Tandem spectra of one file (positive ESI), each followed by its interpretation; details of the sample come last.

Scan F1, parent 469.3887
95.085[8.1] C7H11+;97.101[9.9] C7H13+;109.101[10.6] C8H13+;111.117[6.1] C8H15+;125.000[11.8];133.101[6.0] C10H13+;135.117[6.6] C10H15+;153.128[6.8] C10H17O+;163.016[18.0];246.159[12.1];291.232[28.1];397.347[17.1] C28H45O+ (loss of H8O4);415.357[100.0] C28H47O2+ (loss of 3 H2O);433.368[27.1] C28H49O3+ (loss of 2 H2O)
Best ion formula, uncertain: C28H53O5+. tR 7.3 min.

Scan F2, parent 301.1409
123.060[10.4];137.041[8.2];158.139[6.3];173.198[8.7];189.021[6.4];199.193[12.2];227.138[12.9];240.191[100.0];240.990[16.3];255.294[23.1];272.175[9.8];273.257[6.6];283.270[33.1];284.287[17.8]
Ion formula C16H22NaO4+; adduct and structure open. Another ion of the same compound would help confirm this. Much of the strong signal is not assigned to this ion. tR 7.4 min.

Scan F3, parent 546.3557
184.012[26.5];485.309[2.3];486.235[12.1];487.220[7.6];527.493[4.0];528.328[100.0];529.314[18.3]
Ion formula C28H53NO7P+; adduct and structure open. This scan alone may not settle the call. Much of the strong signal is not assigned to this ion. tR 7.4 min.

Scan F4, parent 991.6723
478.366[22.3];479.319[3.1];496.410[100.0];497.261[13.1];510.346[8.5] C25H54NO5P2+;599.428[29.7] C30H64O9P+;600.368[5.2]
Best ion formula, uncertain: C48H101N2O14P2+. tR 7.5 min.

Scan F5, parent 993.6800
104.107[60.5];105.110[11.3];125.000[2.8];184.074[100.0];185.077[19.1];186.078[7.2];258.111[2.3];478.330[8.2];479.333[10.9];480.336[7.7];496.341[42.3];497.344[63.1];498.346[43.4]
Best ion formula, uncertain: C48H101N2O14P2+. What was isolated is the M+2 isotope of that ion. tR 7.5 min.

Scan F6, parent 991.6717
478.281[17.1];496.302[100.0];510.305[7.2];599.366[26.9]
Ion formula C48H101N2O14P2+; adduct and structure open. This scan alone may not settle the call. tR 7.6 min.

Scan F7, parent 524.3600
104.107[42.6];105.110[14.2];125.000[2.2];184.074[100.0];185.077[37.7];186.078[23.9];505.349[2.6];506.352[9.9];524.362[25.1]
Best ion formula, uncertain: C26H53NO7P+. What was isolated is the M+2 isotope of that ion. tR 7.7 min.

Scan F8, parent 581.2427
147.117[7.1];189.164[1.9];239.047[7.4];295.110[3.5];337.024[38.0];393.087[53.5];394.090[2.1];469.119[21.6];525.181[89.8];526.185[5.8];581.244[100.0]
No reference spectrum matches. Formula: undetermined. Precursor loses C4H8 to 525.181. Fragments with one fitting formula: 147.117 C11H15+. tR 7.8 min.

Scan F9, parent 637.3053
337.024[6.2] C11H15O8P2+;393.086[15.5] C15H23O8P2+;469.118[4.2] C21H27O8P2+ (loss of C12H24);525.180[36.5] C25H35O8P2+ (loss of C8H16);581.243[100.0] C29H43O8P2+ (loss of C4H8);637.306[13.5] precursor
Best ion formula, uncertain: C33H51O8P2+. Another ion of the same compound would help confirm this. tR 7.9 min.

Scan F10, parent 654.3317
133.921[3.5];160.856[3.8];192.045[3.5];205.186[3.6];393.082[4.9];469.092[7.6];502.430[3.4];509.138[4.2];525.183[23.4];580.618[4.5];581.243[100.0] C29H43O8P2+ (loss of C4H11N);618.905[4.3];623.039[4.3];637.305[41.7] C33H51O8P2+ (loss of NH3)
Likely formula C33H50O8P2 ([M+NH4]+, ion C33H54NO8P2+). This scan alone may not settle the call. tR 7.9 min.
Chance of each structure for C33H50O8P2 [M+NH4]+: CC(C)(C)c1ccc(OP2(=O)OCC3(CO2)COP(=O)(Oc2ccc(C(C)(C)C)cc2C(C)(C)C)OC3)c(C(C)(C)C)c1 (0.28) | none of these (0.72)

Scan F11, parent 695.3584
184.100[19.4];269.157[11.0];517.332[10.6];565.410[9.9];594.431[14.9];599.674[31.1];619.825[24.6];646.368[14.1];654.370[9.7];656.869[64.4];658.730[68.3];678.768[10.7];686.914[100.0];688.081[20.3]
Best ion formula, uncertain: C35H57N2O8P2+. Another ion of the same compound would help confirm this. Much of the strong signal is not assigned to this ion. tR 7.9 min.

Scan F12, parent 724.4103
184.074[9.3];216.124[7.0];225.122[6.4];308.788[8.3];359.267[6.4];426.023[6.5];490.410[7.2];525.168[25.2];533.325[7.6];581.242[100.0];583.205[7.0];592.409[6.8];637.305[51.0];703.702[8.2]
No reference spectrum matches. Formula candidates: C34H62NO15+ 0.37. tR 8.0 min.

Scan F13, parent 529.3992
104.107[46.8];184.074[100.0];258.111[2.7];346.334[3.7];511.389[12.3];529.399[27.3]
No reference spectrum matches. Formula candidates: C32H53N2O4+ 0.82; C25H58N2O7P+ 0.16. Top candidate: [M+H]+ of C32H52N2O4. Assuming C32H53N2O4+: main product ions: 511.389 C32H51N2O3+, 104.107 C5H14NO+. Precursor loses H2O to 511.389. tR 8.0 min.

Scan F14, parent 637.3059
337.024[6.3] C11H15O8P2+;393.087[15.9] C15H23O8P2+;469.118[3.8];525.181[37.3] C25H35O8P2+ (loss of C8H16);581.244[100.0] C29H43O8P2+ (loss of C4H8);637.307[13.2] precursor
Best ion formula, uncertain: C33H51O8P2+. Another ion of the same compound would help confirm this. tR 8.1 min.

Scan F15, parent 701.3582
189.032[16.3] C7H10O4P+;241.063[23.5] C11H14O4P+;245.094[40.7] C11H18O4P+;246.097[2.5];301.157[3.3];345.147[2.1];371.199[2.2];401.209[100.0] C20H34O6P+;402.213[12.0]
Best ion formula, uncertain: C35H59O10P2+. tR 8.4 min.

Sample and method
Sample origin: Homo sapiens
Acquired on: LTQ Velos ETD
Study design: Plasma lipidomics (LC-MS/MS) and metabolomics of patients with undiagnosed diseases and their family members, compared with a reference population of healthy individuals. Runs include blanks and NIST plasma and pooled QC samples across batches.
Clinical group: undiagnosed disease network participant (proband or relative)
Method: LC-MS/MS lipidomics, positive mode
Material: blood plasma
Dataset: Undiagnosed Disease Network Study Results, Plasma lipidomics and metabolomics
